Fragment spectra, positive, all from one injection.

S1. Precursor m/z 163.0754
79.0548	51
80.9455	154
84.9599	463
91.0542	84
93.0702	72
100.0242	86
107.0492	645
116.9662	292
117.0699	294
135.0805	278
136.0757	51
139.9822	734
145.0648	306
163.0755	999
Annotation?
Composition C10H11O2+; not identified further. Eluted at 133 s.

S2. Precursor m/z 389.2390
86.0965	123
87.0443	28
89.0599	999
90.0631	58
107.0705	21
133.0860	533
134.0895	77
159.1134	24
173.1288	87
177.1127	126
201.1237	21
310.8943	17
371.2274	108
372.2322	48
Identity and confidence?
C17H33N4O6+; most likely C17H32N4O6 as [M+H]+. No structure assigned. Class: Polypeptides. A better scan would help confirm this. Eluted at 146 s.
Fragment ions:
- 86.0965 = C5H12N+
- 89.0599 = C4H9O2+
- 133.0860 = C6H13O3+
- 173.1288 = C8H17N2O2+
- 177.1127 = C8H17O4+
Candidates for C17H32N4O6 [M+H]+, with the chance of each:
- CC(C)CC(NC(=O)C(N)CO)C(=O)NC(CC(C)C)C(=O)NCC(=O)O (in silico), p=11%
- not listed, p=89%

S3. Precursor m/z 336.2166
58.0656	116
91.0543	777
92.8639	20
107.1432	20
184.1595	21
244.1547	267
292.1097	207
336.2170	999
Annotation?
Tentative composition C19H30NO4+. Eluted at 147 s.
Fragment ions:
- 58.0656 = C3H8N+
- 91.0543 = C7H7+
- 244.1547 = C12H22NO4+ loss of C7H8
- 336.2170 = C19H30NO4+ (precursor)

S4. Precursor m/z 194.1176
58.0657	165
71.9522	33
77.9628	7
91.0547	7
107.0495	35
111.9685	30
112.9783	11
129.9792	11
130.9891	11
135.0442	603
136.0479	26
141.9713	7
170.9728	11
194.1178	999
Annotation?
Tentatively (4-carboxyphenyl)methyl-trimethylazanium, C[N+](C)(C)Cc1ccc(C(=O)O)cc1 or a related isomer (C11H16NO2, [M]+). Eluted at 128 s.
Fragment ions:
- 58.0657 = C3H8N+
- 107.0495 = C7H7O+ loss of C4H9NO
- 135.0442 = C8H7O2+ loss of C3H9N
- 194.1178 = C11H16NO2+ (precursor)
Candidates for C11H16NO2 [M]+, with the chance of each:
- (4-carboxyphenyl)methyl-trimethylazanium, C[N+](C)(C)Cc1ccc(C(=O)O)cc1, p=48%
- (3-carboxyphenyl)methyl-trimethylazanium, C[N+](C)(C)Cc1cccc(C(=O)O)c1, p=6%
- not listed, p=46%

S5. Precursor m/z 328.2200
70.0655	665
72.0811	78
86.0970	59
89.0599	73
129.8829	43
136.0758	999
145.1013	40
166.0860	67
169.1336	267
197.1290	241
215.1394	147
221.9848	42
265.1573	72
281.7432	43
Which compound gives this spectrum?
Low-mass fragments fit 89.0599 C4H9O2+, 86.0970 C5H12N+, 72.0811 C4H10N+, 70.0655 C4H8N+. Often a marker: 70.0655 (proline immonium); isomers are possible. Eluted at 142 s.

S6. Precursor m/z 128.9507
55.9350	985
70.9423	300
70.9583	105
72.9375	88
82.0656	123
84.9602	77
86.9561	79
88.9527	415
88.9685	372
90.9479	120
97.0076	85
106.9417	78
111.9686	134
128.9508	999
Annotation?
Likely inorganic or metal-containing ion. Eluted at 140 s.

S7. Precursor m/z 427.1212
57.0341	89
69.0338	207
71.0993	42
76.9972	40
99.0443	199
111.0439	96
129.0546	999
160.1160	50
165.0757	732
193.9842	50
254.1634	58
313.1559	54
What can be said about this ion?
Formula candidates: C17H24NaO11+, score 0.64; C12H28O14P+, score 0.35. If right, neutral C17H24O11, [M+Na]+. Assuming C17H24NaO11+: fragments: 165.0757 C6H13O5+, 129.0546 C6H9O3+, 111.0439 C6H7O2+, 99.0443 C5H7O2+, 69.0338 C4H5O+, 57.0341 C3H5O+. Eluted at 140 s.

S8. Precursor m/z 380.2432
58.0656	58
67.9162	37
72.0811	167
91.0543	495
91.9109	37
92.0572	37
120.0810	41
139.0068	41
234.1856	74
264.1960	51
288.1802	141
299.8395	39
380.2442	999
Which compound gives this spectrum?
Tentative composition C21H34NO5+. A better scan would help confirm this. Eluted at 149 s.
Fragment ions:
- 58.0656 = C3H8N+
- 72.0811 = C4H10N+
- 91.0543 = C7H7+
- 120.0810 = C8H10N+
- 234.1856 = C15H24NO+
- 264.1960 = C16H26NO2+
- 288.1802 = C14H26NO5+ loss of C7H8
- 380.2442 = C21H34NO5+ (precursor)

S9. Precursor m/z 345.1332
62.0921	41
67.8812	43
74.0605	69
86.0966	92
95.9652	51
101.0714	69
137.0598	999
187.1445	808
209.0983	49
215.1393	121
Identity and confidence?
C19H21O6+; most likely C19H20O6 as [M+H]+. No structure assigned. A better scan would help confirm this. Eluted at 154 s.
Fragment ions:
- 137.0598 = C8H9O2+

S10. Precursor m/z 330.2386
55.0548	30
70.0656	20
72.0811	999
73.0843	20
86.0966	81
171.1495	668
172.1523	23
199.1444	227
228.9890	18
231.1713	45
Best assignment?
C16H32N3O4+; most likely C16H31N3O4 as [M+H]+. No structure assigned. Eluted at 153 s.
Fragment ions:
- 72.0811 = C4H10N+
- 86.0966 = C5H12N+
- 171.1495 = C9H19N2O+
- 199.1444 = C10H19N2O2+
- 231.1713 = C11H23N2O3+ loss of C5H9NO
Candidates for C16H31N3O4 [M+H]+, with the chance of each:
- Val-Val-Leu, CC(C)CC(NC(=O)C(NC(=O)C(N)C(C)C)C(C)C)C(=O)O, p=29%
- Val-Val-Ile, CCC(C)C(NC(=O)C(NC(=O)C(N)C(C)C)C(C)C)C(=O)O, p=18%
- not listed, p=53%

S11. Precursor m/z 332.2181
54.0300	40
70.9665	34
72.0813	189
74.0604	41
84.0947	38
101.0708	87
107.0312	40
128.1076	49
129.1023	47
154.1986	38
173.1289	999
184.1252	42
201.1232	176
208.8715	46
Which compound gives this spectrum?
C15H30N3O5+; most likely C15H29N3O5 as [M+H]+. No structure assigned. Eluted at 124 s.
Fragment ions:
- 72.0813 = C4H10N+
- 74.0604 = C3H8NO+
- 101.0708 = C4H9N2O+
- 128.1076 = C7H14NO+
- 129.1023 = C6H13N2O+
- 173.1289 = C8H17N2O2+
- 201.1232 = C9H17N2O3+
Candidates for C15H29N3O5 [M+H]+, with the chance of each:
- Thr-Val-Leu, CC(C)CC(NC(=O)C(NC(=O)C(N)C(C)O)C(C)C)C(=O)O, p=21%
- Thr-Val-Ile, CCC(C)C(NC(=O)C(NC(=O)C(N)C(C)O)C(C)C)C(=O)O, p=9%
- not listed, p=70%

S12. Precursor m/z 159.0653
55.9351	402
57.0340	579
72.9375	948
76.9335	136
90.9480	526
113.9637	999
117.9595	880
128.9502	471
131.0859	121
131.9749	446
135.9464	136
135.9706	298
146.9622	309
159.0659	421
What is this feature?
Tentative composition C7H11O4+. A better scan would help confirm this. Much of the strong signal is not assigned to this ion. Eluted at 155 s.

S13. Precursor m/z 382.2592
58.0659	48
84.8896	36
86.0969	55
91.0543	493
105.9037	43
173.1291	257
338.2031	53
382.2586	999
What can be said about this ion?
Tentative composition C21H36NO5+. Another ion of the same compound would help confirm this. Eluted at 136 s.
Fragment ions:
- 91.0543 = C7H7+
- 382.2586 = C21H36NO5+ (precursor)

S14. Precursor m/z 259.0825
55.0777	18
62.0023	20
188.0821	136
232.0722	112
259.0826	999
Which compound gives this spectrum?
C12H11N4O3+; most likely C12H10N4O3 as [M+H]+. No structure assigned. Eluted at 141 s.
Fragment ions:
- 62.0023 = C4N+
- 188.0821 = C10H10N3O+ loss of C2HNO2
- 232.0722 = C11H10N3O3+ loss of HCN
- 259.0826 = C12H11N4O3+ (precursor)
Candidates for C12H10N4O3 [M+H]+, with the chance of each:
- Cn1c2nc3ccccc3[n+](=O)c-2c([O-])n(C)c1=O, p=11%
- Cc1cc2[nH]c3nc(=O)[nH]c(=O)c-3nc2c(O)c1C (in silico), p=10%
- 8-methoxy-7-methyl-1H-benzo[g]pteridine-2,4-dione, COc1cc2nc3[nH]c(=O)[nH]c(=O)c3nc2cc1C, p=6%
- 9-hydroxy-7,8-dimethyl-1H-benzo[g]pteridine-2,4-dione, Cc1cc2nc3c(=O)[nH]c(=O)nc-3[nH]c2c(O)c1C (in silico), p=4%
- not listed, p=69%

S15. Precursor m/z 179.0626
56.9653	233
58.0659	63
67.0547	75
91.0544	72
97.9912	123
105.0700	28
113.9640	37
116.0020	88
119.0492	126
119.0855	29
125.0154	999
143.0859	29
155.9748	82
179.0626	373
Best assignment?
Tentative composition C11H12Cl+. A better scan would help confirm this. Eluted at 144 s.
Fragment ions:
- 67.0547 = C5H7+
- 91.0544 = C7H7+ loss of C4H5Cl
- 97.9912 = C5H3Cl+•
- 125.0154 = C7H6Cl+ loss of C4H6
- 179.0626 = C11H12Cl+ (precursor)

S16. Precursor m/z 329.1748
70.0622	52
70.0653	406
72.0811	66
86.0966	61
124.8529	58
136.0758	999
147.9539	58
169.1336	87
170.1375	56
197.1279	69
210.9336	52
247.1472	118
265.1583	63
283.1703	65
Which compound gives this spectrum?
Low-mass fragments fit 169.1336 C9H17N2O+, 136.0758 C8H10NO+, 86.0966 C5H12N+, 72.0811 C4H10N+, 70.0653 C4H8N+. Often a marker: 136.0758 (tyrosine immonium), 70.0653 (proline immonium); isomers are possible. Eluted at 142 s.

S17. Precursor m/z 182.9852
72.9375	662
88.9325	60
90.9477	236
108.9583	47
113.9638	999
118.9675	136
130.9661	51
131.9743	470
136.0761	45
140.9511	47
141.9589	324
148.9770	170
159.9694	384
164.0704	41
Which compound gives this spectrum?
Likely inorganic or metal-containing ion. Eluted at 132 s.

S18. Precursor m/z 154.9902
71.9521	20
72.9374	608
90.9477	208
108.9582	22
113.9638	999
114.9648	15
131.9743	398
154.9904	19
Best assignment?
Likely inorganic or metal-containing ion. Eluted at 134 s.

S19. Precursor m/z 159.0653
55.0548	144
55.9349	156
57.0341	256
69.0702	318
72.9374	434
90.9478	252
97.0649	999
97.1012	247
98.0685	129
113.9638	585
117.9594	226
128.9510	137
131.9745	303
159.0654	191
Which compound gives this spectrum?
Tentative composition C7H11O4+. This spectrum alone may not be enough to confirm it. Eluted at 125 s.

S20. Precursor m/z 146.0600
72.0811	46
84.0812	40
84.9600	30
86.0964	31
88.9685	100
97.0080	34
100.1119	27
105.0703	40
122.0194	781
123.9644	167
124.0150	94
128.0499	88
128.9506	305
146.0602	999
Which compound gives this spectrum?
Composition C9H8NO+; not identified further. A better scan would help confirm this. Much of the strong signal is not assigned to this ion. Eluted at 138 s.

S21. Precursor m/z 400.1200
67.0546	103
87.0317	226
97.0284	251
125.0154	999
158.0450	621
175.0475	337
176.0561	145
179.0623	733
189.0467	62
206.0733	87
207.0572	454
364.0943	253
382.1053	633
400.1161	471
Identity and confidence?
Low-mass fragments fit 97.0284 C5H5O2+, 67.0546 C5H7+. Eluted at 155 s.

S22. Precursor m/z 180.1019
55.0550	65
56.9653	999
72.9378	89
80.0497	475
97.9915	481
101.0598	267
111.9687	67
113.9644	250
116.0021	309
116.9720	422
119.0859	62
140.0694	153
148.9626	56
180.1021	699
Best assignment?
Tentative composition C10H14NO2+. Much of the strong signal is not assigned to this ion. Eluted at 142 s.

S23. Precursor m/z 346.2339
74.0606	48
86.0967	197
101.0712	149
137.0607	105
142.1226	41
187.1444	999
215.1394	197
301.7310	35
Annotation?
Tentatively Thr-Ile-Leu, CCC(C)C(NC(=O)C(N)C(C)O)C(=O)NC(CC(C)C)C(=O)O or a related isomer (C16H31N3O5, [M+H]+). Class: Polypeptides. Eluted at 155 s.
Fragment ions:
- 74.0606 = C3H8NO+
- 86.0967 = C5H12N+
- 101.0712 = C4H9N2O+
- 137.0607 = C8H9O2+
- 142.1226 = C8H16NO+
- 187.1444 = C9H19N2O2+
- 215.1394 = C10H19N2O3+
Candidates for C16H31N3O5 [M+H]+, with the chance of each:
- Thr-Ile-Leu, CCC(C)C(NC(=O)C(N)C(C)O)C(=O)NC(CC(C)C)C(=O)O, p=9%
- Thr-Ile-Ile, CCC(C)C(NC(=O)C(NC(=O)C(N)C(C)O)C(C)CC)C(=O)O, p=5%
- Thr-Leu-Leu, CC(C)CC(NC(=O)C(CC(C)C)NC(=O)C(N)C(C)O)C(=O)O, p=5%
- Thr-Leu-Ile, CCC(C)C(NC(=O)C(CC(C)C)NC(=O)C(N)C(C)O)C(=O)O, p=4%
- not listed, p=77%

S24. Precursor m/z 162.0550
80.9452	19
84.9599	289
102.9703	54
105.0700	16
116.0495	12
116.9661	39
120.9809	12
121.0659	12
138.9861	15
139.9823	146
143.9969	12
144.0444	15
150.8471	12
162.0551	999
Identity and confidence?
Probably not a sample metabolite as such: magnesium adduct ion, MgC3H12N3OS+. Eluted at 139 s.

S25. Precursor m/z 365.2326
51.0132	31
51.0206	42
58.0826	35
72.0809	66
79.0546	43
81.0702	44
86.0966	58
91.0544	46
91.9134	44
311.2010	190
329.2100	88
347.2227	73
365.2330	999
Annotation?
Mass differences fit H2O to 347.2227, 3 H2O to 311.2010. Low-mass fragments fit 91.0544 C7H7+, 86.0966 C5H12N+, 81.0702 C6H9+, 79.0546 C6H7+, 72.0809 C4H10N+. Often a marker: 91.0544 (benzyl or tropylium), 86.0966 (leucine or isoleucine immonium); isomers are possible. Eluted at 144 s.

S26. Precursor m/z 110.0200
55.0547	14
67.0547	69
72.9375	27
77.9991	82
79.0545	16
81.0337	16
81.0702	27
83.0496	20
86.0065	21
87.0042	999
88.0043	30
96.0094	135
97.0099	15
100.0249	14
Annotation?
Probably not a sample metabolite as such: magnesium adduct ion, MgC2H4N3O+. A better scan would help confirm this. Eluted at 141 s.

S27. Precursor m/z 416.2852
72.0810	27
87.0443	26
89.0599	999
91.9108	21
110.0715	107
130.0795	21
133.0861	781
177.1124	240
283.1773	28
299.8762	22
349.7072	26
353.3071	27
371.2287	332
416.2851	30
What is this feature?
C18H42NO9+; most likely C18H38O9 as [M+NH4]+. No structure assigned. Class: Organooxygen compounds. Eluted at 148 s.
Fragment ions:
- 89.0599 = C4H9O2+
- 133.0861 = C6H13O3+
- 177.1124 = C8H17O4+
- 371.2287 = C16H35O9+ loss of C2H7N
- 416.2851 = C18H42NO9+ (precursor)
Candidates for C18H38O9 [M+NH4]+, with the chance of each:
- 3,6,9,12,15,18,21,24-octaoxahexacosan-1-ol, CCOCCOCCOCCOCCOCCOCCOCCOCCO, p=41%
- not listed, p=59%

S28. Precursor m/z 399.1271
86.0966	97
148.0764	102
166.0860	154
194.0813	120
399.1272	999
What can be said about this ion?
Likely Riboflavin, Cc1cc2nc3c(=O)[nH]c(=O)nc-3n(CC(O)C(O)C(O)CO)c2cc1C (C17H20N4O6, [M+Na]+). A better scan would help confirm this. Eluted at 149 s.
Fragment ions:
- 86.0966 = C5H12N+
- 148.0764 = C9H10NO+
- 166.0860 = C9H12NO2+
- 194.0813 = C10H12NO3+
- 399.1272 = C17H20N4NaO6+ (precursor)
Candidates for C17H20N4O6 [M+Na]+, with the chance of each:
- Riboflavin, Cc1cc2nc3c(=O)[nH]c(=O)nc-3n(CC(O)C(O)C(O)CO)c2cc1C, p=80%
- not listed, p=20%

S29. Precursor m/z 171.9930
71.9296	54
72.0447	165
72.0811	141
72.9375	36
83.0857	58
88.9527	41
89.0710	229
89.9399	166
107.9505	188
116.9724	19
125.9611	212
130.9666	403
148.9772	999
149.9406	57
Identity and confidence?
Likely inorganic or metal-containing ion. Eluted at 138 s.

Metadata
Organism: Rattus norvegicus
MS platform: Q Exactive
Preparation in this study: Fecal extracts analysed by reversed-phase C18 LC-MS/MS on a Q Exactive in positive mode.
Treatment: control diet
Material: feces
Setting: chronic disruption of rhythms
Project: ONR Primary - Rat - fecal
MassIVE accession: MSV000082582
